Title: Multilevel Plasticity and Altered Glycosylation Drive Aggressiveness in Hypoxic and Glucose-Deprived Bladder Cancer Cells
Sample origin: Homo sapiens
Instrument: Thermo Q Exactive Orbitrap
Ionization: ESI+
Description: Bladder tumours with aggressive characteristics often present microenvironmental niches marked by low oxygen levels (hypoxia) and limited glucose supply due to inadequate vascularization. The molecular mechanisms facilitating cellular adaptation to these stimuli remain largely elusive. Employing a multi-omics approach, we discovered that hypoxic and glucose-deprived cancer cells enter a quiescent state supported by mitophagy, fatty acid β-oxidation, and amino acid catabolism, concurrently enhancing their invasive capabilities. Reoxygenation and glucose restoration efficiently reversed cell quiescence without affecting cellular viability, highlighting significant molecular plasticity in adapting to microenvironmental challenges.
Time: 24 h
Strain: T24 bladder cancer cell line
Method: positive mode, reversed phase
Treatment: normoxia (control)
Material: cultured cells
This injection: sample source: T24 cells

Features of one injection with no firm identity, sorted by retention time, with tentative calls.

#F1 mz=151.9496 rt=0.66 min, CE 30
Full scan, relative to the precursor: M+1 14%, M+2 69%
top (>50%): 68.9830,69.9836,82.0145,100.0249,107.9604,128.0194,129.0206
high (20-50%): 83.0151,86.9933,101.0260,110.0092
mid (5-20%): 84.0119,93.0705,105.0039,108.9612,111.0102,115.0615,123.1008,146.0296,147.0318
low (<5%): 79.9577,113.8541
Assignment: Mass differences fit CO2 to 107.9604.

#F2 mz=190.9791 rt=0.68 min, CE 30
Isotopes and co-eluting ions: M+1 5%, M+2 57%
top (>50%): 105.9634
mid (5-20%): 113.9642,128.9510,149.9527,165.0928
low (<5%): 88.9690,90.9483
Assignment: Likely inorganic or metal-containing ion.

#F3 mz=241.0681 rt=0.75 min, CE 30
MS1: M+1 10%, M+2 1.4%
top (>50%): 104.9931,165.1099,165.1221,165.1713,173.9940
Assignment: Tentative composition C9H14NaO6+. Some main peaks are unassigned, so the spectrum may be mixed.
